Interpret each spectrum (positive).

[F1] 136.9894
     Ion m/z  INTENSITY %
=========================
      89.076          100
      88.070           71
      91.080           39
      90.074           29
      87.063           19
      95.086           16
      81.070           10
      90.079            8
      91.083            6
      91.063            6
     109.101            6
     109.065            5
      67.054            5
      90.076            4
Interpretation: Likely iron adduct ion: FeC2H9O3+. A better scan would help confirm this. Estimated probability 0.95. Retention time: 115 s.

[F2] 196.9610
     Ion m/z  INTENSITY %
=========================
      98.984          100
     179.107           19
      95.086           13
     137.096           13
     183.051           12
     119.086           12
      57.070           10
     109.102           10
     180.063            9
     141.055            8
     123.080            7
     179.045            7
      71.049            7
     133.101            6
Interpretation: The ion at 98.984 would be the monomer if this is a proton-bound dimer. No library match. Formula: undetermined. Neutral losses: H3PO4 to 98.984. Retention time: 119 s.

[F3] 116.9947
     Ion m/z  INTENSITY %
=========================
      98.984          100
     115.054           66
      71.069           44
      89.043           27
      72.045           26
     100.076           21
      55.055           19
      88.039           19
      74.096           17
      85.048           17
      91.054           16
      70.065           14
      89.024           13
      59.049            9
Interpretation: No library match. Formula: undetermined. Neutral losses: H2O to 98.984. Retention time: 118 s.

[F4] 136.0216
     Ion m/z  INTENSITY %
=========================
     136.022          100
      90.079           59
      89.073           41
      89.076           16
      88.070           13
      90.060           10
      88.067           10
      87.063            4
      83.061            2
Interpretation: Best ion formula, uncertain: C7H6NS+. This spectrum alone may not be enough to confirm it. Retention time: 119 s.

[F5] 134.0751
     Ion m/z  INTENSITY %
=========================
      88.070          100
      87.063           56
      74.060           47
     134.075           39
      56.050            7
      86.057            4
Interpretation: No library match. Formula: undetermined. Neutral losses: CH2O2 to 88.070. Small ions: 56.050 C3H6N+. Retention time: 116 s.

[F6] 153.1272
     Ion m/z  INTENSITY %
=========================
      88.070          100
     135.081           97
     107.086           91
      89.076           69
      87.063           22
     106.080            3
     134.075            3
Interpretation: Best ion formula, uncertain: C10H17O+. Another ion of the same compound would help confirm this. Much of the strong signal is not assigned to this ion. Retention time: 116 s.

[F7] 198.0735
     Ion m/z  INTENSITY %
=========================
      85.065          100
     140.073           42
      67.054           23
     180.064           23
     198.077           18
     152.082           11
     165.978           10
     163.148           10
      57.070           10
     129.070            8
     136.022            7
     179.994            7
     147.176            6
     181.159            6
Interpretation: Best ion formula, uncertain: C7H13NNaO4+. Estimated probability 0.59. Retention time: 119 s.

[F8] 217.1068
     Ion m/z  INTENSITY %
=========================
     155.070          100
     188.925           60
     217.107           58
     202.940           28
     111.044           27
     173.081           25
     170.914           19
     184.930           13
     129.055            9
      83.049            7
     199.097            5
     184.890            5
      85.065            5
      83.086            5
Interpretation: C10H17O5+; most likely C10H16O5 as [M+H]+. No structure assigned. Estimated probability 0.78. Retention time: 126 s.
Candidates, with the chance of each: Lactone G (AA-DEG), O=C1CCCCC(=O)OCCOCCO1 as [M+H]+ 21%; bis(2-hydroxyethyl) hexanedioate, O=C(CCCCC(=O)OCCO)OCCO as [M+H-H2O]+ 6%; not listed 73%

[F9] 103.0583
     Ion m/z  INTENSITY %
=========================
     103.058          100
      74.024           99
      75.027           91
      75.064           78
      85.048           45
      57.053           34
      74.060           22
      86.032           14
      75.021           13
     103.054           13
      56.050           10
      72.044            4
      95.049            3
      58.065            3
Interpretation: The ion is C4H8NO2+. What was isolated is the M+1 isotope of that ion. Retention time: 118 s.

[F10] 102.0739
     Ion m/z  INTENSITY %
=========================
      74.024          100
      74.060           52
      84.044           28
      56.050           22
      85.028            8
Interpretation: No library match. Formula: undetermined. Retention time: 121 s.

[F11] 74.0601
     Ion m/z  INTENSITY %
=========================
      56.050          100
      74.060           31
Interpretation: C3H8NO+; most likely C3H7NO as [M+H]+. No structure assigned. Estimated probability 0.91. Retention time: 127 s.
Candidates for C3H7NO [M+H]+, with the chance of each: Aminoacetone, CC(=O)CN 28%; not listed 72%

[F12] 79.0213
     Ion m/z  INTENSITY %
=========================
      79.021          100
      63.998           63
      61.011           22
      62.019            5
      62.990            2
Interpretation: Best structure, with high confidence: Dimethyl sulfoxide, C[S+](C)[O-] (C2H6OS, [M+H]+). Estimated probability 0.90. Retention time: 123 s.
Candidates for C2H6OS [M+H]+, with the chance of each: Dimethyl sulfoxide, C[S+](C)[O-] 90%; not listed 10%

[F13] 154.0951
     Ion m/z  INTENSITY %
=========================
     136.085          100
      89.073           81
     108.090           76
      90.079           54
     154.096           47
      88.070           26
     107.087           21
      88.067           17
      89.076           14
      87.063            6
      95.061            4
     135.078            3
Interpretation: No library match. Formula: undetermined. Neutral losses: H2O to 136.085, CH2O2 to 108.090, CH2O2 + H2O to 90.079. Retention time: 116 s.

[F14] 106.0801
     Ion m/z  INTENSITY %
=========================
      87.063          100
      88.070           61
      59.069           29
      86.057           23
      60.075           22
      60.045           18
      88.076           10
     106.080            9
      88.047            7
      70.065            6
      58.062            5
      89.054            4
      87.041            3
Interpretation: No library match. Formula: undetermined. Neutral losses: H2O to 88.070, CH2O2 to 60.075. Retention time: 118 s.

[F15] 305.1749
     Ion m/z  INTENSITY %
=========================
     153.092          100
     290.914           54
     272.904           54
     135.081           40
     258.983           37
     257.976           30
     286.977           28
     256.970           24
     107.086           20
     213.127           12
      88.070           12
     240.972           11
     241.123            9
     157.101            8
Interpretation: The ion at 153.092 would be the monomer if this is a proton-bound dimer. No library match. Formula: undetermined. Small ions: 157.101 C12H13+, 153.092 C9H13O2+, 135.081 C9H11O+, 107.086 C8H11+. Retention time: 115 s.

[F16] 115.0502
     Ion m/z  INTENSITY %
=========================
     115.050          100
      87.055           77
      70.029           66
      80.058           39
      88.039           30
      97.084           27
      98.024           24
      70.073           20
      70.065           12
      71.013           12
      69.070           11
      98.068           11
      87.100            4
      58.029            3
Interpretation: C4H7N2O2+; most likely C4H6N2O2 as [M+H]+. No structure assigned. Estimated probability 0.75. Retention time: 128 s.
Candidates for C4H6N2O2 [M+H]+, with the chance of each: 3-amino-5-hydroxy-3,4-dihydropyrrol-2-one, NC1CC(O)=NC1=O 6%; 2,5-Diketopiperazine, OC1=NCC(O)=NC1 4%; not listed 90%

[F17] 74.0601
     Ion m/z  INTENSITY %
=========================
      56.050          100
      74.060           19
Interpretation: The ion is C3H8NO+. May be an in-source fragment. Estimated probability 1.00. Retention time: 116 s.

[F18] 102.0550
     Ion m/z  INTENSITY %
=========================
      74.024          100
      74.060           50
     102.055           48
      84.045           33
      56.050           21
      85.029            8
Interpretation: Likely Homoserine lactone, NC1CCOC1=O (C4H7NO2, [M+H]+). Estimated probability 0.76. Retention time: 125 s.
Candidates for C4H7NO2 [M+H]+, with the chance of each: Homoserine lactone, NC1CCOC1=O 76%; not listed 24%

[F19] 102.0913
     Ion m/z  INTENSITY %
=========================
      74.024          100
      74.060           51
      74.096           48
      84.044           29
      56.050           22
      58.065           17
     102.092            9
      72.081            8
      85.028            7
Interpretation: The ion is C5H12NO+. Estimated probability 1.00. Retention time: 127 s.

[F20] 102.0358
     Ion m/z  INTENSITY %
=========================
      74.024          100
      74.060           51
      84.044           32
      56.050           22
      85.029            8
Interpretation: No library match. Formula: undetermined. Small ions: 56.050 C3H6N+. Retention time: 121 s.

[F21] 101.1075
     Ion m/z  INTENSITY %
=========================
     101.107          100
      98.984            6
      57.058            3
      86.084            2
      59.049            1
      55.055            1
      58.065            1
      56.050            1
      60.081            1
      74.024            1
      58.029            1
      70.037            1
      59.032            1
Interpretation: The ion is C5H13N2+. Estimated probability 0.99. Retention time: 120 s.

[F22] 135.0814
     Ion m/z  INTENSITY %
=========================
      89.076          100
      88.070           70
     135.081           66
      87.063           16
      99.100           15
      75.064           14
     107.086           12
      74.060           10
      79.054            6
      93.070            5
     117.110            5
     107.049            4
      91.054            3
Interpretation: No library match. Formula: undetermined. Neutral losses: CO to 107.086, CH2O2 to 89.076. Small ions: 107.086 C8H11+, 93.070 C7H9+, 79.054 C6H7+. Retention time: 126 s.

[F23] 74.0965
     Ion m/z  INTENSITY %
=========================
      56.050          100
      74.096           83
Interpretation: The ion is C4H12N+. A better scan would help confirm this. Retention time: 125 s.

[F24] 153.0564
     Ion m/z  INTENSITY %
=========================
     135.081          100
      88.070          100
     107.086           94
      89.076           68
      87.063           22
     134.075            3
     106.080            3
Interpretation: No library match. Formula: undetermined. Retention time: 115 s.

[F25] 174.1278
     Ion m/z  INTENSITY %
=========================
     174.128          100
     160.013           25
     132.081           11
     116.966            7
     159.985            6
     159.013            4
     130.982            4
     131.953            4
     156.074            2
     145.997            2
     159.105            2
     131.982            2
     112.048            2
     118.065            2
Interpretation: The ion is C12H16N+. A better scan would help confirm this. Retention time: 124 s.

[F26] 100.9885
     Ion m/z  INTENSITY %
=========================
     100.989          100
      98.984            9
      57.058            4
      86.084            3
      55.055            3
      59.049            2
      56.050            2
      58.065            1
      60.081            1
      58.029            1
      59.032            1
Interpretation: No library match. Formula: undetermined. Retention time: 120 s.

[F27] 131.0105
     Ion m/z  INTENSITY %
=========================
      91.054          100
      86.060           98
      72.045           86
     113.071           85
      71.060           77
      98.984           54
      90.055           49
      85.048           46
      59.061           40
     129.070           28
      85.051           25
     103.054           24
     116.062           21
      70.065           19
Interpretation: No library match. Formula: undetermined. Neutral losses: CH4O to 98.984. Retention time: 117 s.

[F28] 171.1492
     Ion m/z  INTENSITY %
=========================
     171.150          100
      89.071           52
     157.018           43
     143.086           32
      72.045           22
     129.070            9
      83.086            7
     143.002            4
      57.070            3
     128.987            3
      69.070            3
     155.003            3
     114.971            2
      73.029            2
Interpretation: [M+H]+ of C9H18N2O; a weak lead is 3-Cyclohexyl-1,1-dimethylurea, CN(C)C(=O)NC1CCCCC1 or something close to it. Retention time: 121 s.

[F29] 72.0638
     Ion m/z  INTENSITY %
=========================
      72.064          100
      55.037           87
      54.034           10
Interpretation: The ion is C3H7N2+. What was isolated is the M+1 isotope of that ion. Retention time: 121 s.

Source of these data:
MS platform: Q Exactive HF
Sample metadata: extract: solid-phase extraction (HLB disk), acetonitrile/water 10:90; setting: river, Luxembourg monitoring; method: LC-HRMS Q Exactive HF, positive mode; material: river surface water
Study: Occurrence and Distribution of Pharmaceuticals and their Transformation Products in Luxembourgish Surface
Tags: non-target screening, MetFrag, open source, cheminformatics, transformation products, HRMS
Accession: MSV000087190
